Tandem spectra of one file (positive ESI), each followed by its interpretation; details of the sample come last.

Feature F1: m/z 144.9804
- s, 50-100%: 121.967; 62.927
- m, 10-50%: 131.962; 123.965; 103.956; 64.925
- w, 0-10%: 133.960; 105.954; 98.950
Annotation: Reads as inorganic or metal-containing ion. Confidence 0.80. RT 749 s.

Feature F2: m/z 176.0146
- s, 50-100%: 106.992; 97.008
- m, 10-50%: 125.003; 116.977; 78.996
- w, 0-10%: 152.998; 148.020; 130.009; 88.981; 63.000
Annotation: Likely calcium adduct ion: CaC8H8O2+. Confidence 0.65. RT 370 s.

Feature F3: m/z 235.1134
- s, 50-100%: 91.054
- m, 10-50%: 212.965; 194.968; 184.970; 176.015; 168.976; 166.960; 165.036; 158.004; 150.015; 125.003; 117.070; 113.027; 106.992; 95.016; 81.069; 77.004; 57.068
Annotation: Best ion formula, uncertain: C14H19OS+. Some main peaks are unassigned, so the spectrum may be mixed. RT 400 s.

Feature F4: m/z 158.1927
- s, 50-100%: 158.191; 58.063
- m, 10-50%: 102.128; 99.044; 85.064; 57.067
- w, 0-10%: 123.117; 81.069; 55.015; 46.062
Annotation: Not annotated. RT 869 s.

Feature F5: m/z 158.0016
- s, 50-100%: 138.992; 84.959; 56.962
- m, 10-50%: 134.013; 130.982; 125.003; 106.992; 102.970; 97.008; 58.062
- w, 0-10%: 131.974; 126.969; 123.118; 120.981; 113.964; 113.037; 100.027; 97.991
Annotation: Likely calcium adduct ion: CaC6H4N3+. Confidence 0.68. RT 89 s.

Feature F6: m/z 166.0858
- s, 50-100%: 120.081 [C8H10N+ (CH2O2 lost)]
- m, 10-50%: 121.085; 103.054 [C8H7+ (CH5NO2 lost)]
- w, 0-10%: 97.007; 93.070 [C7H9+ (C2H3NO2 lost)]; 84.959
Annotation: Composition C9H12NO2+; not identified further. A better scan would help confirm this. Confidence 0.97. RT 73 s.
Candidates, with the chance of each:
Cinnamic acid, O=C(O)C=Cc1ccccc1 as [M+NH4]+, p=0.24
Phenylalanine, NC(Cc1ccccc1)C(=O)O as [M+H]+, p=0.09
not listed, p=0.67

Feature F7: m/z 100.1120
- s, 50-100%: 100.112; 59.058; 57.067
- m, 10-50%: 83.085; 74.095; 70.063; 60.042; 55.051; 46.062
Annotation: Best ion formula, uncertain: C6H14N+. A better scan would help confirm this. Some main peaks are unassigned, so the spectrum may be mixed. RT 818 s.

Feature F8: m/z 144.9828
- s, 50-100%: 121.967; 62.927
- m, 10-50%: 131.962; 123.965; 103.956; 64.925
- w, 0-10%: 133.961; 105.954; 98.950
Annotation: Reads as inorganic or metal-containing ion. Confidence 0.80. RT 833 s.

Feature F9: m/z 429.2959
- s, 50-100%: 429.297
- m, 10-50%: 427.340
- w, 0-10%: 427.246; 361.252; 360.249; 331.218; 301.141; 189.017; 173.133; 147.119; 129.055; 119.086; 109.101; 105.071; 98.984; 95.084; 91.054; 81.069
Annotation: Composition C25H42NaO4+; not identified further. This ion alone may not settle the call. RT 602 s.

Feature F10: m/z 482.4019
- s, 50-100%: 133.086; 89.059
- m, 10-50%: 283.175 [C12H27O7+ (C13H29N lost)]; 215.126; 177.113; 107.071 [C4H11O3+]; 45.030
- w, 0-10%: 239.151; 217.106 [C10H17O5+]; 195.123 [C8H19O5+]; 151.097 [C6H15O4+]; 134.090; 74.095; 57.067
Annotation: Ion C25H56NO7+, likely [M+NH4]+ of C25H52O7; structure open. Confidence 0.87. RT 824 s.
Candidates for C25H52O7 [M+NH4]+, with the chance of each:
CCCCCCCCCCCCCOCCOCCOCCOCCOCCOCCO, p=0.27
CCCCCCCCCCCC(C)OCCOCCOCCOCCOCCOCCO (in silico), p=0.08
not listed, p=0.65

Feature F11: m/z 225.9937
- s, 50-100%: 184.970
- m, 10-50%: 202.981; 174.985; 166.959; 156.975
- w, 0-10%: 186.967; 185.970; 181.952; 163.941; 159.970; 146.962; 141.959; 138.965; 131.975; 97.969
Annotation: Reads as inorganic or metal-containing ion. Confidence 0.80. RT 167 s.

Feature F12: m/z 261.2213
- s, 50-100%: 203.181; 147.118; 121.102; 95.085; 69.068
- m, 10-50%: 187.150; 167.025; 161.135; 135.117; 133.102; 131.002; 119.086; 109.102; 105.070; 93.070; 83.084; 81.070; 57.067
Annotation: Tentative formulas, best first: C18H29O+ 0.53. If C18H29O+: main product ions: 203.181 C15H23+, 187.150 C14H19+, 147.118 C11H15+, 135.117 C10H15+, 133.102 C10H13+, 121.102 C9H13+, 119.086 C9H11+, 109.102 C8H13+, 105.070 C8H9+, 95.085 C7H11+, 93.070 C7H9+, 83.084 C6H11+, 81.070 C6H9+. RT 592 s.

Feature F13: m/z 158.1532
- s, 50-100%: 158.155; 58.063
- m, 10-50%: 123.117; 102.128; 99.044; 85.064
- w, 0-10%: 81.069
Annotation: Composition C9H20NO+; not identified further. A better scan would help confirm this. Some main peaks are unassigned, so the spectrum may be mixed. RT 689 s.

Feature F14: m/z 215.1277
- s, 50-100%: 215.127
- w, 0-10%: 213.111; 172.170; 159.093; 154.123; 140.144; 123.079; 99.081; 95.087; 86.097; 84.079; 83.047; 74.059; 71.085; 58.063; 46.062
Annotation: Fragments with one fitting formula: 99.081 C6H11O+, 95.087 C7H11+, 86.097 C5H12N+, 71.085 C5H11+. RT 915 s.

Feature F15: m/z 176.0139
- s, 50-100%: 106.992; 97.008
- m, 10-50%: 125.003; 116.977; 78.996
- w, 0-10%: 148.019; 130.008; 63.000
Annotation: Likely calcium adduct ion: CaC8H8O2+. Confidence 0.65. RT 261 s.

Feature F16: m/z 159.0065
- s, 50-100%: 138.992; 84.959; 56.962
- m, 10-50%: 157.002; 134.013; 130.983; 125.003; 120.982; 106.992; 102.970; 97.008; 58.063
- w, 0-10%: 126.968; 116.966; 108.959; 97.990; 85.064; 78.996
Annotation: Likely calcium adduct ion: CaC3H7N2O3+. Confidence 0.75. RT 213 s.

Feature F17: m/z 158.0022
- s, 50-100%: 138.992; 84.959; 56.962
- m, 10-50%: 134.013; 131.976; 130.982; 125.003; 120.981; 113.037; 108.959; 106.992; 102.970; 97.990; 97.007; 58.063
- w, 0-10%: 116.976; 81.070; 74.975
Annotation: Likely calcium adduct ion: CaC8H6O+. Confidence 0.54. RT 156 s.

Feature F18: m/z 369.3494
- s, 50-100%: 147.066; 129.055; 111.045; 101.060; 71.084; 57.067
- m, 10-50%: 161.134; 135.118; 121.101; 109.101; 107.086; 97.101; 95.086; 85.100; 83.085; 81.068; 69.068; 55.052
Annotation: Fragments with one fitting formula: 135.118 C10H15+, 121.101 C9H13+, 109.101 C8H13+, 107.086 C8H11+, 97.101 C7H13+, 95.086 C7H11+, 85.100 C6H13+, 83.085 C6H11+. RT 677 s.

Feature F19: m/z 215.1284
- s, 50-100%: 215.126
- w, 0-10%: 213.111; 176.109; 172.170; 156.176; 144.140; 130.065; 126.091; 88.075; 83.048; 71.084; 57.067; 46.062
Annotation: Fragments with one fitting formula: 130.065 C9H8N+. RT 765 s.

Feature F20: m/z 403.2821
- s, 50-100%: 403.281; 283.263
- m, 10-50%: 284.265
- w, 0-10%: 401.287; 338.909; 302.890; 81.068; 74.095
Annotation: Tentative formulas, best first: C25H39O4+ 0.50. The first would be C25H38O4 as [M+H]+. RT 499 s.

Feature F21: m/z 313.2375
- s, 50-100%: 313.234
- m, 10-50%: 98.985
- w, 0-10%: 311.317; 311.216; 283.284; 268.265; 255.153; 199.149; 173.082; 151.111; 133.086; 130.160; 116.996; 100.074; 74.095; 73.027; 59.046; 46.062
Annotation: Fragments with one fitting formula: 130.160 C8H20N+. RT 848 s.

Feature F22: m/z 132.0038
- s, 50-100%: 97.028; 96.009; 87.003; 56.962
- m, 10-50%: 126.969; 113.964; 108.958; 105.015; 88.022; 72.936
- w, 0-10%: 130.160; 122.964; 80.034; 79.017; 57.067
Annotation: Not annotated. RT 163 s.

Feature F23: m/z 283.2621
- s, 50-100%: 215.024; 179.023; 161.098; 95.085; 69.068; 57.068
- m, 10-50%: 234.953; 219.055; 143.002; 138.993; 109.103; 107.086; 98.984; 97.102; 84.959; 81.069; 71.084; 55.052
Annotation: Composition C18H35O2+; not identified further. Some main peaks are unassigned, so the spectrum may be mixed. RT 540 s.

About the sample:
Organism: Taonia atomaria
Instrument: LCMS-qTOF
Study design: Surface metabolites of the brown alga Taonia atomaria were extracted by a brief methanol dip as part of the EMBRC-France EMPREINTES project.
Preparation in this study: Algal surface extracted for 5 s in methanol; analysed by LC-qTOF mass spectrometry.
Run details: material: algal surface extract; extract: methanol, 5 s surface dip
Project: Taonia atomaria EMPREINTES project
Keywords: Seaweed Surface Metabolomics
Accession: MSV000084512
